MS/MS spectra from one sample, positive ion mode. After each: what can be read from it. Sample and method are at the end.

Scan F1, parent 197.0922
69.0708 2 C5H9+
70.0660 21 C4H8N+
72.0817 11 C4H10N+
83.0611 2 C4H7N2+
84.0452 15 C4H6NO+
86.0608 2 C4H8NO+
86.0972 11
98.0607 3 C5H8NO+
100.0763 3 C5H10NO+
107.0006 2
116.0059 3
124.1126 6
129.0665 6 C5H9N2O2+
134.9564 2
141.0662 8 C6H9N2O2+
141.1389 5
150.9516 2
152.1075 2
155.0924 3
169.1339 16
179.0932 2
197.0925 100 C9H13N2O3+ precursor
Interpretation: Ion formula probably C9H13N2O3+. Observed at 2.2 min.

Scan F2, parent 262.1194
85.0404 13 C3H5N2O+
86.0973 5 C5H12N+
91.0550 3
120.0814 4
129.1026 5
130.0657 19 C9H8N+
132.0812 34 C9H10N+
144.0812 3
146.0604 16 C9H8NO+
159.0921 8 C10H11N2+
170.0602 5 C11H8NO+
171.0922 4
175.0872 5 C10H11N2O+
187.0872 9 C11H11N2O+
188.0711 100 C11H10NO2+
199.0871 4 C12H11N2O+
203.0822 10 C11H11N2O2+
205.0977 27 C11H13N2O2+
216.1137 24 C12H14N3O+
244.1086 11 C13H14N3O2+
245.0928 16 C13H13N2O3+
262.1191 14 C13H16N3O3+ precursor
Interpretation: [M+H]+ of C13H15N3O3; a weak lead is Glycyl-tryptophan, NCC(=O)NC(Cc1c[nH]c2ccccc12)C(=O)O or something close to it. Observed at 2.1 min.
Possible structures for C13H15N3O3 [M+H]+ (probability): Glycyl-tryptophan, NCC(=O)NC(Cc1c[nH]c2ccccc12)C(=O)O, p=0.67; none of these, p=0.33

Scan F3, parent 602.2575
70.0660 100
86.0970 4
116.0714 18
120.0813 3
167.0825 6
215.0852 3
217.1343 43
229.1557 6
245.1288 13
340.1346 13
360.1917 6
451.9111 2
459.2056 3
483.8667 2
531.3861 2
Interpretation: Fragments with one fitting formula: 167.0825 C8H11N2O2+, 116.0714 C5H10NO2+, 70.0660 C4H8N+. No formula scored well. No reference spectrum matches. Observed at 6.8 min.

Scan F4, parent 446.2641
60.0453 7 C2H6NO+
70.0661 33 C4H8N+
72.0817 17 C4H10N+
84.0452 6 C4H6NO+
84.0816 30 C5H10N+
86.0972 100 C5H12N+
102.0557 6 C4H8NO2+
129.1027 62 C6H13N2O+
132.1024 23 C6H14NO2+
136.0760 6 C8H10NO+
145.0613 11 C5H9N2O3+
147.0765 7 C5H11N2O3+
171.1134 18 C8H15N2O2+
173.1287 14 C8H17N2O2+
201.1238 13 C9H17N2O3+
202.0828 10 C7H12N3O4+
219.1347 16 C9H19N2O4+
228.1349 11 C10H18N3O3+
242.1859 6
258.1452 6 C11H20N3O4+
297.1562 10 C13H21N4O4+
315.1669 19 C13H23N4O5+
Interpretation: Likely formula C19H35N5O7 ([M+H]+, ion C19H36N5O7+). This scan alone may not settle the call. Observed at 3.0 min.

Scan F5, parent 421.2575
60.0566 5
70.0660 69 C4H8N+
72.0817 71 C4H10N+
84.0817 9 C5H10N+
86.0972 19 C5H12N+
110.0719 6 C5H8N3+
112.0876 9 C5H10N3+
113.0716 8 C5H9N2O+
115.0872 15 C5H11N2O+
120.0813 7 C8H10N+
129.1027 9 C6H13N2O+
142.0981 11 C6H12N3O+
158.0932 8 C6H12N3O2+
175.1194 30 C6H15N4O2+
185.1041 6 C7H13N4O2+
197.1289 7 C10H17N2O2+
239.1510 49 C11H19N4O2+
256.1776 14 C11H22N5O2+
257.1616 8 C11H21N4O3+
274.1881 100 C11H24N5O3+
305.1616 18 C15H21N4O3+
421.2571 82 C20H33N6O4+ precursor
Interpretation: Likely formula C20H32N6O4 ([M+H]+, ion C20H33N6O4+). Observed at 1.6 min.
Possible structures for C20H32N6O4 [M+H]+ (probability): Val-Arg-Phe, CC(C)C(N)C(=O)NC(CCCN=C(N)N)C(=O)NC(Cc1ccccc1)C(=O)O, p=0.48; none of these, p=0.52

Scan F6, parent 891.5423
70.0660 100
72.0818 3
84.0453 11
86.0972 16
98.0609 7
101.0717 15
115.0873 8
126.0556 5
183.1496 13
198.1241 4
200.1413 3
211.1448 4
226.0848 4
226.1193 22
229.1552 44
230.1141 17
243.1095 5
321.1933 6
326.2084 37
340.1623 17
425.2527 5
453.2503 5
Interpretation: Fragments with one fitting formula: 126.0556 C6H8NO2+, 115.0873 C5H11N2O+, 101.0717 C4H9N2O+, 98.0609 C5H8NO+, 86.0972 C5H12N+, 84.0453 C4H6NO+. No formula scored well. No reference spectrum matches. Observed at 5.5 min.

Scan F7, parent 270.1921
60.0566 4
70.0660 5 C4H8N+
86.0971 3
98.0607 7 C5H8NO+
110.0719 19 C5H8N3+
111.0753 8
141.0661 3
156.0775 2
165.1030 4 C9H13N2O+
166.1230 2
182.1657 4 C10H20N3+
183.1139 6 C9H15N2O2+
183.1497 25 C10H19N2O+
193.0977 2
210.1244 16 C10H16N3O2+
210.1590 3
211.1086 85
211.1444 83 C11H19N2O2+
252.1477 3
253.1307 4
253.1670 15 C12H21N4O2+
270.1935 100 C12H24N5O2+ precursor
Interpretation: The ion is C12H24N5O2+. Observed at 0.7 min.

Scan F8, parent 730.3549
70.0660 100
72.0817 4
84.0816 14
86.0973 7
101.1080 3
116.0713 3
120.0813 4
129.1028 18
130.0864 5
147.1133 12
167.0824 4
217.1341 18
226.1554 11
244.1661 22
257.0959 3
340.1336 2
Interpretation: Fragments with one fitting formula: 147.1133 C6H15N2O2+, 130.0864 C6H12NO2+, 129.1028 C6H13N2O+, 86.0973 C5H12N+, 84.0816 C5H10N+. No formula scored well. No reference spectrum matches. Observed at 5.1 min.

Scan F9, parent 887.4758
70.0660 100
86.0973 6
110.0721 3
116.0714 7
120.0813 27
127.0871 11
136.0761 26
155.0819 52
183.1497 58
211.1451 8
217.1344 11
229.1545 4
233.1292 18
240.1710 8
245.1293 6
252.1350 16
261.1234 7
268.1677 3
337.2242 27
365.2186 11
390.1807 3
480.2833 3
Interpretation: Fragments with one fitting formula: 155.0819 C7H11N2O2+, 136.0761 C8H10NO+, 127.0871 C6H11N2O+, 120.0813 C8H10N+, 116.0714 C5H10NO2+, 86.0973 C5H12N+, 70.0660 C4H8N+. No formula scored well. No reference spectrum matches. Observed at 6.1 min.

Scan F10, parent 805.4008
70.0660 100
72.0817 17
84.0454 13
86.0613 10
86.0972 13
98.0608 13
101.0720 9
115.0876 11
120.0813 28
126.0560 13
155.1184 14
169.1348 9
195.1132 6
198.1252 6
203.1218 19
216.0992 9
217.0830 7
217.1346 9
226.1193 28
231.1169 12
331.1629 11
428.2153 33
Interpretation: Fragments with one fitting formula: 169.1348 C9H17N2O+, 155.1184 C8H15N2O+, 126.0560 C6H8NO2+, 120.0813 C8H10N+, 115.0876 C5H11N2O+, 98.0608 C5H8NO+, 86.0972 C5H12N+, 70.0660 C4H8N+. No formula scored well. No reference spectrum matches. Observed at 4.5 min.

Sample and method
Sample origin: Bifidobacterium longum
Instrument: Q Exactive
Preparation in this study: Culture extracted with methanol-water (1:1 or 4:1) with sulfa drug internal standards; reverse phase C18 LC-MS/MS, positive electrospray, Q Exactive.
Sample metadata: method: C18 reverse phase, positive ESI, Q Exactive; treatment: chemical mixture added; strain: ATCC 15697; extract: methanol-water 4:1; time: 6 h
Data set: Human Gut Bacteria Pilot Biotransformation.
Tags: biotransformation, hamburger
